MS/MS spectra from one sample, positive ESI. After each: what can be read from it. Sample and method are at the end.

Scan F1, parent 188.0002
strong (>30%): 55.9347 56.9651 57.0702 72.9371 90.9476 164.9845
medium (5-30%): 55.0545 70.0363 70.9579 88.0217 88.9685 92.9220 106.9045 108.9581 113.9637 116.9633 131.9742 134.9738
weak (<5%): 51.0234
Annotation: Likely inorganic or metal-containing ion. Confidence 0.80. It comes off at 779 s.

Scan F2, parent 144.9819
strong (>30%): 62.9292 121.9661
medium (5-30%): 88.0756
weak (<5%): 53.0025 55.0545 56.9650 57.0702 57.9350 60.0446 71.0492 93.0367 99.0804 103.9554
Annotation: Likely inorganic or metal-containing ion. Confidence 0.80. It comes off at 779 s.

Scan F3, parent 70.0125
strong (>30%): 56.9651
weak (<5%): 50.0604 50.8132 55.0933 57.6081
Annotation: Likely inorganic or metal-containing ion. This scan alone may not settle the call. Confidence 0.78. It comes off at 780 s.

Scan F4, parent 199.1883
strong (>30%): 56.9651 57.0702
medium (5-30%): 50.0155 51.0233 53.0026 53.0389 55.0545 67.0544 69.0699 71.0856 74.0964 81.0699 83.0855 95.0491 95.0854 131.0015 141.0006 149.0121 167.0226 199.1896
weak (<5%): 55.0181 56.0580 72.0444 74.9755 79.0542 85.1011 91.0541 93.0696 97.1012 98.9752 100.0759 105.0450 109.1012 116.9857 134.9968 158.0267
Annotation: The ion is C12H24NO+. What was isolated is the M+1 isotope of that ion. It comes off at 780 s.

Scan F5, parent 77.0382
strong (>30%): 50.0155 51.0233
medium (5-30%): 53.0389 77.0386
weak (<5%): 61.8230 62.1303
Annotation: Best ion formula, uncertain: C6H5+. May be an in-source fragment. Confidence 0.67. It comes off at 781 s.
Peak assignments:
50.0155: C4H2+•
51.0233: C4H3+ loss of C2H2
77.0386: C6H5+ (precursor)

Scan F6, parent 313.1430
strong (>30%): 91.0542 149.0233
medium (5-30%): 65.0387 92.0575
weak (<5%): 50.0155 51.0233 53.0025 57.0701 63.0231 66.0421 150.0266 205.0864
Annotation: Likely Benzyl butyl phthalate, CCCCOC(=O)c1ccccc1C(=O)OCc1ccccc1 or a close isomer (C19H20O4, [M+H]+). Class: Benzene and substituted derivatives. Confidence 0.83. It comes off at 782 s.
Candidates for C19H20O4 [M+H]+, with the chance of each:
Benzyl butyl phthalate, CCCCOC(=O)c1ccccc1C(=O)OCc1ccccc1, p=83%
other, p=17%
Peak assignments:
65.0387: C5H5+
91.0542: C7H7+
149.0233: C8H5O3+

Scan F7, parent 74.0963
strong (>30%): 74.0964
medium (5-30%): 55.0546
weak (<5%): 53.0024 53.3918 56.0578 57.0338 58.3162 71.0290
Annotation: Best ion formula, uncertain: C4H12N+. It comes off at 783 s.

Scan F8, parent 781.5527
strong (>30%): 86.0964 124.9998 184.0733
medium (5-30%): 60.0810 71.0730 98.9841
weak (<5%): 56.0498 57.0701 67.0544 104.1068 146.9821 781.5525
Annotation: Best ion formula, uncertain: C42H80NNaO8P+. What was isolated is the M+1 isotope of that ion. Confidence 0.69. It comes off at 783 s.

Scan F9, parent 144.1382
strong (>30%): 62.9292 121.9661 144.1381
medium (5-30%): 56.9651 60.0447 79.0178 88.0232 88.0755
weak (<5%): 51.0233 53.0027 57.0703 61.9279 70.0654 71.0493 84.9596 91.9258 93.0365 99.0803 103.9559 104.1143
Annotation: The ion is C8H18NO+. This scan alone may not settle the call. Some main peaks are unassigned, so the spectrum may be mixed. It comes off at 784 s.

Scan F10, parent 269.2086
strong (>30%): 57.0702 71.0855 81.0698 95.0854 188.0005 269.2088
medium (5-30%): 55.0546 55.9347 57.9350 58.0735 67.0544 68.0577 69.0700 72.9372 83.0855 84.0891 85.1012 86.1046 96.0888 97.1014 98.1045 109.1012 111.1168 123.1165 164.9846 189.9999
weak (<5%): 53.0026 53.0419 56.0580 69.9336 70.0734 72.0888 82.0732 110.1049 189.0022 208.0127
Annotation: Likely formula C14H30O3 ([M+Na]+, ion C14H30NaO3+). Confidence 0.75. It comes off at 784 s.
Candidates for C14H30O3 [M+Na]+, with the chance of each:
2-(2-decoxyethoxy)ethanol, CCCCCCCCCCOCCOCCO, p=7%
1-(trioxidanyl)tetradecane, CCCCCCCCCCCCCCOOO, p=4%
other, p=89%
Peak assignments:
55.0546: C4H7+
57.0702: C4H9+
67.0544: C5H7+
69.0700: C5H9+
71.0855: C5H11+
81.0698: C6H9+
83.0855: C6H11+
85.1012: C6H13+
95.0854: C7H11+
97.1014: C7H13+
109.1012: C8H13+
111.1168: C8H15+
123.1165: C9H15+
269.2088: C14H30NaO3+ (precursor)

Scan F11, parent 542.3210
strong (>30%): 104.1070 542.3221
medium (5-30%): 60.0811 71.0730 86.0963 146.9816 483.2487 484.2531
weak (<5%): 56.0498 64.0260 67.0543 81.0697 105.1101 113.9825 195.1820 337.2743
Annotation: Likely formula C26H50NO7P ([M+Na]+, ion C26H50NNaO7P+). Class: Glycerophospholipids. Confidence 0.97. It comes off at 784 s.
Peak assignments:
60.0811: C3H10N+
86.0963: C5H12N+
104.1070: C5H14NO+
146.9816: C2H5NaO4P+
483.2487: C23H41NaO7P+ loss of C3H9N
542.3221: C26H50NNaO7P+ (precursor)

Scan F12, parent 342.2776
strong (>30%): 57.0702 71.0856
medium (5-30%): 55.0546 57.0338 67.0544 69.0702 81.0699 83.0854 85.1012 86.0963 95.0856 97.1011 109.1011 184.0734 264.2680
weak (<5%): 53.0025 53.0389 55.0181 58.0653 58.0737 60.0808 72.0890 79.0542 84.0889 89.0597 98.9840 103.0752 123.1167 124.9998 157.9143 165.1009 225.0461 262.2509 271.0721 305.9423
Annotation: Candidate ion formulas, none certain: C23H36NO+ (score 0.27, explains 84%). Fragments with one fitting formula: 109.1011 C8H13+, 97.1011 C7H13+, 95.0856 C7H11+, 86.0963 C5H12N+, 85.1012 C6H13+, 83.0854 C6H11+, 81.0699 C6H9+, 71.0856 C5H11+, 69.0702 C5H9+, 67.0544 C5H7+, 57.0702 C4H9+, 57.0338 C3H5O+, 55.0546 C4H7+. It comes off at 786 s.

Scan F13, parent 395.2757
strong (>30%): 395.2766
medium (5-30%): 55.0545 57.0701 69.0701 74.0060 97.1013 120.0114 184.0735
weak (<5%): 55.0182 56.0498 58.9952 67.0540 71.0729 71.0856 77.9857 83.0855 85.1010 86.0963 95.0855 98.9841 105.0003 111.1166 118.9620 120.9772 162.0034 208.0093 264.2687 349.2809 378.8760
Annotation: Fragments with one fitting formula: 111.1166 C8H15+, 97.1013 C7H13+, 95.0855 C7H11+, 86.0963 C5H12N+, 85.1010 C6H13+, 83.0855 C6H11+, 71.0856 C5H11+, 69.0701 C5H9+, 67.0540 C5H7+, 57.0701 C4H9+, 56.0498 C3H6N+, 55.0545 C4H7+, 55.0182 C3H3O+. It comes off at 787 s.

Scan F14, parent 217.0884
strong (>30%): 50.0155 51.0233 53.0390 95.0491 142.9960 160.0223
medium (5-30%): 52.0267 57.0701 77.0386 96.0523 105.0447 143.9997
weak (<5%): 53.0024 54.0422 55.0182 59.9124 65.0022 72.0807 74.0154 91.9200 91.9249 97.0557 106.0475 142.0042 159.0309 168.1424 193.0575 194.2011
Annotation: Fragments with one fitting formula: 95.0491 C6H7O+, 57.0701 C4H9+, 53.0390 C4H5+, 51.0233 C4H3+. It comes off at 788 s.

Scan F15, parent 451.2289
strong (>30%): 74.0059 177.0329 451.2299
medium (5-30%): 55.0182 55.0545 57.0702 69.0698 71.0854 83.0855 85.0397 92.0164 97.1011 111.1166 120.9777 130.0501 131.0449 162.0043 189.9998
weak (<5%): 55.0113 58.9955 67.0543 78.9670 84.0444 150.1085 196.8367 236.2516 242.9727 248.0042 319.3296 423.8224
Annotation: Candidate ion formulas, none certain: C20H39N2O5S2+ (score 0.09, explains 100%). Fragments with one fitting formula: 130.0501 C5H8NO3+, 111.1166 C8H15+, 97.1011 C7H13+, 85.0397 C3H5N2O+, 83.0855 C6H11+, 71.0854 C5H11+, 69.0698 C5H9+, 57.0702 C4H9+, 55.0545 C4H7+, 55.0182 C3H3O+. It comes off at 788 s.

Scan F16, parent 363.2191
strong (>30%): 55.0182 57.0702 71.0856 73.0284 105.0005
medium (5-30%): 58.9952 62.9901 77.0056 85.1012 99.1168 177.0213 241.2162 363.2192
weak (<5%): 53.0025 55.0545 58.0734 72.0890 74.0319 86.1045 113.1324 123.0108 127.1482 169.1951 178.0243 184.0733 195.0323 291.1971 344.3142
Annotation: Best ion formula, uncertain: C18H35O5S+. Confidence 0.80. It comes off at 789 s.
Candidates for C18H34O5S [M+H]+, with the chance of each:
CCCCCCCCCCCCOC(=O)CCS(=O)CCC(=O)O (in silico), p=17%
other, p=83%
Peak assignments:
55.0182: C3H3O+
57.0702: C4H9+
58.9952: C2H3S+
62.9901: CH3OS+
71.0856: C5H11+
73.0284: C3H5O2+
77.0056: C2H5OS+
85.1012: C6H13+
99.1168: C7H15+
105.0005: C3H5O2S+
169.1951: C12H25+
177.0213: C6H9O4S+
241.2162: C15H29O2+
363.2192: C18H35O5S+ (precursor)

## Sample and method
Organism or sample type: Homo sapiens
Mass spectrometer: Q Exactive
Study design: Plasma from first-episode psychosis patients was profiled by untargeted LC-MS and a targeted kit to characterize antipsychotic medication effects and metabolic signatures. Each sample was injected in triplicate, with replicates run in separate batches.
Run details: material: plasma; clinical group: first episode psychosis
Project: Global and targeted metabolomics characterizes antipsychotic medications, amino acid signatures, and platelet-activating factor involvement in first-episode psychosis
